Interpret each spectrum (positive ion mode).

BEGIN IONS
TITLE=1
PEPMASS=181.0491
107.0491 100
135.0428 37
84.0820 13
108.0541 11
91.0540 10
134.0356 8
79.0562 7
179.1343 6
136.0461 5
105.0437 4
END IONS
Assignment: Neutral losses: CH2O2 to 135.0428, C2H2O3 to 107.0491. Small ions: 91.0540 C7H7+. Formula: undetermined. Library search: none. Observed at 74 s.

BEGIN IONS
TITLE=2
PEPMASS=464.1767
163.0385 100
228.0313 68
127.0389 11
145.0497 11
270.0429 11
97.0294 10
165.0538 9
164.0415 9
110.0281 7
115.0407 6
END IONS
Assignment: Small ions: 97.0294 C5H5O2+. Formula: undetermined. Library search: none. Observed at 60 s.

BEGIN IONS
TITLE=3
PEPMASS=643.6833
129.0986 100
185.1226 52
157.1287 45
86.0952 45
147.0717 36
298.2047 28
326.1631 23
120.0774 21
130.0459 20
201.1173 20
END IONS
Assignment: Small ions: 86.0952 C5H12N+. Possible markers: 86.0952 (leucine or isoleucine immonium). Formula: undetermined. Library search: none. Observed at 224 s.

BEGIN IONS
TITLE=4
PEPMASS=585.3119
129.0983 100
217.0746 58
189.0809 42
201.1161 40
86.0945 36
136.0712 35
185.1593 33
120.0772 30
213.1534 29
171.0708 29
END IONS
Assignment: Formula: undetermined. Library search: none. Observed at 221 s.

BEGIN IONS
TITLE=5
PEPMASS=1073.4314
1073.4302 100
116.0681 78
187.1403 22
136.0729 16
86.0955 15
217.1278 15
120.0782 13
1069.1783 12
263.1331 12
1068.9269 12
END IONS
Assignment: Small ions: 86.0955 C5H12N+. Possible markers: 86.0955 (leucine or isoleucine immonium). Formula: undetermined. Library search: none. Observed at 269 s.

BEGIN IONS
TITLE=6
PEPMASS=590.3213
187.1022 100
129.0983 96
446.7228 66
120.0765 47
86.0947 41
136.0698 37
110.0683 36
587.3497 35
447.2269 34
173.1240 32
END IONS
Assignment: Formula: undetermined. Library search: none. Observed at 215 s.

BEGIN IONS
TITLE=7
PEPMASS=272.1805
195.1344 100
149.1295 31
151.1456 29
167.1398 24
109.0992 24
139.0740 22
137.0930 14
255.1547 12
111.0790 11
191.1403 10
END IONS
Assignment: Neutral losses: NH3 to 255.1547. Formula: undetermined. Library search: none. Observed at 301 s.

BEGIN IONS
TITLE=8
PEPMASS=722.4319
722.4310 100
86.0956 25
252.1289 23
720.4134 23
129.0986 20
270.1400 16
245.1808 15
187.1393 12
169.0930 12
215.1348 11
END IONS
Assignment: Small ions: 86.0956 C5H12N+. Possible markers: 86.0956 (leucine or isoleucine immonium). Formula: undetermined. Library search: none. Observed at 248 s.

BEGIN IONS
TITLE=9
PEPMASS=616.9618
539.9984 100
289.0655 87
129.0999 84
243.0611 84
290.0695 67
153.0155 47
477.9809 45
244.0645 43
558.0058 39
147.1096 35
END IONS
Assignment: Formula: undetermined. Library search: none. Observed at 167 s.

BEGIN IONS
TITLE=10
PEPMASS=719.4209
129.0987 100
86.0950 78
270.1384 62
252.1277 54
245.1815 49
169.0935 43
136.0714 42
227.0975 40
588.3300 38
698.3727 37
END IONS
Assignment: Formula: undetermined. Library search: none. Observed at 249 s.

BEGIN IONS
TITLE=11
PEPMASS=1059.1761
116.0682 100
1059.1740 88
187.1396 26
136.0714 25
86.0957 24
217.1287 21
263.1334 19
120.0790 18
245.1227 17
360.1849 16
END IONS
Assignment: Small ions: 86.0957 C5H12N+. Possible markers: 86.0957 (leucine or isoleucine immonium). Formula: undetermined. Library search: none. Observed at 272 s.

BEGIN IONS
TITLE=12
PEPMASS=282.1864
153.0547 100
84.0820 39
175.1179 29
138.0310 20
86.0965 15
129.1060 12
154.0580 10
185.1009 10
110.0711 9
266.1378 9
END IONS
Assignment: Small ions: 86.0965 C5H12N+. Formula: undetermined. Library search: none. Observed at 43 s.

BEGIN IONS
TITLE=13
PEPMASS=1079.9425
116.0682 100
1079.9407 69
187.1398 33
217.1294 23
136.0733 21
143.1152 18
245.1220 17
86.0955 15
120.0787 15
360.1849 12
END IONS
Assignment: Small ions: 86.0955 C5H12N+. Possible markers: 86.0955 (leucine or isoleucine immonium). Formula: undetermined. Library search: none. Observed at 263 s.

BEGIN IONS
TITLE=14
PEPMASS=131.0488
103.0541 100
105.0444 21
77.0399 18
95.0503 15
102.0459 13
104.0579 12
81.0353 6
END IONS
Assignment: Neutral losses: CO to 103.0541. The ion is C9H7O+. This scan alone may not settle the call. Observed at 29 s.
Possible structures for C9H8O2 [M+H-H2O]+ (probability): Cinnamic acid, O=C(O)C=Cc1ccccc1 0.18; not listed 0.82

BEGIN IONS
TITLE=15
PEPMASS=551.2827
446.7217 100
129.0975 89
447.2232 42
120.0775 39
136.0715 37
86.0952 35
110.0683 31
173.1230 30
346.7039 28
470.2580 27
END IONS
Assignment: Small ions: 86.0952 C5H12N+. Possible markers: 86.0952 (leucine or isoleucine immonium). Formula: undetermined. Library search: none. Observed at 222 s.

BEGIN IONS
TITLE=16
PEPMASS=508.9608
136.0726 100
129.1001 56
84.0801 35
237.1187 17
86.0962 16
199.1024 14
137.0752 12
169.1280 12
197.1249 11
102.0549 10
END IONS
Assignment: Small ions: 102.0549 C4H8NO2+, 86.0962 C5H12N+, 84.0801 C5H10N+. Possible markers: 86.0962 (leucine or isoleucine immonium), 84.0801 (lysine or pipecolate immonium). Formula: undetermined. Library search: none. Observed at 270 s.

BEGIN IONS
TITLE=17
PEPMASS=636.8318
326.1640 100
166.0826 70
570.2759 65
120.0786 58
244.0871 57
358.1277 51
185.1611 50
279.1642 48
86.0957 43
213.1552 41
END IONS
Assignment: Small ions: 86.0957 C5H12N+. Possible markers: 86.0957 (leucine or isoleucine immonium). Formula: undetermined. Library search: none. Observed at 273 s.

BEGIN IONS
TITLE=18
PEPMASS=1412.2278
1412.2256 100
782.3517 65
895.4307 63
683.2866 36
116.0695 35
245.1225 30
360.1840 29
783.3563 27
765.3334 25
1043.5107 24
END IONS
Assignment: Small ions: 116.0695 C5H10NO2+. Formula: undetermined. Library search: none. Observed at 277 s.

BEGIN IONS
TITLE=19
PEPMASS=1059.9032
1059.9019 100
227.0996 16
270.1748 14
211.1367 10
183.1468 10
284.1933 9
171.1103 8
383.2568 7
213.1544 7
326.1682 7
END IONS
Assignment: Formula: undetermined. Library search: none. Observed at 292 s.

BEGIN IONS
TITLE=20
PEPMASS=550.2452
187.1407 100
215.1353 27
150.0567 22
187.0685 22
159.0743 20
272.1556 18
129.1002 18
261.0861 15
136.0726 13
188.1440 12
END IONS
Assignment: Formula: undetermined. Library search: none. Observed at 168 s.

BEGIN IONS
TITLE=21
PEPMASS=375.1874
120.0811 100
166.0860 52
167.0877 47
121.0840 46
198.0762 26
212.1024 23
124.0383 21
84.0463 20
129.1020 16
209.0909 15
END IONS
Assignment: Formula: undetermined. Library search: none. Observed at 27 s.

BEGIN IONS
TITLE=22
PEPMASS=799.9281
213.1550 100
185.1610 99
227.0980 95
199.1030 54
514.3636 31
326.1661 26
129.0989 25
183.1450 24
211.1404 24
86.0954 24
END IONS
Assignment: Small ions: 86.0954 C5H12N+. Possible markers: 86.0954 (leucine or isoleucine immonium). Formula: undetermined. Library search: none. Observed at 256 s.

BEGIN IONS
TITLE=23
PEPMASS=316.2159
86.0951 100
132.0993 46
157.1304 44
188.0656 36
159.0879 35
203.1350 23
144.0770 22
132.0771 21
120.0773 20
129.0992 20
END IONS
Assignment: Small ions: 86.0951 C5H12N+. Possible markers: 86.0951 (leucine or isoleucine immonium). Formula: undetermined. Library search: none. Observed at 187 s.

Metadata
Organism or sample type: Solanum tuberosum
Mass spectrometer: maXis
Preparation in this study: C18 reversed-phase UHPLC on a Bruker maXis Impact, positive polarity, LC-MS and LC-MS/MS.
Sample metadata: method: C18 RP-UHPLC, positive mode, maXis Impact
Dataset: Food potato 2018
Keywords: Food, potato
MassIVE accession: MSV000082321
